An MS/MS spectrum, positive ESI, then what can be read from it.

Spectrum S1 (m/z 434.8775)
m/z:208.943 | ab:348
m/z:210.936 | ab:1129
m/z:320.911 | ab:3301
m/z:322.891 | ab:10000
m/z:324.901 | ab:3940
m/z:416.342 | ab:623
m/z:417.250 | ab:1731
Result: Reads as inorganic or metal-containing ion. This scan alone may not settle the call. (p = 0.71). Retention time: 6.0 min.

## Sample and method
Sample origin: Homo sapiens
Instrument: LTQ Orbitrap Velos
Sample: treatment: pandemic H1N1 influenza virus (Cal04); strain: Calu-3; time: 12 h; extract: MPLEx chloroform/methanol, organic phase (lipids); material: cultured lung cells, lipid extract; method: lipidomics LC-MS/MS, positive mode, C18 column, LTQ Orbitrap Velos
Project: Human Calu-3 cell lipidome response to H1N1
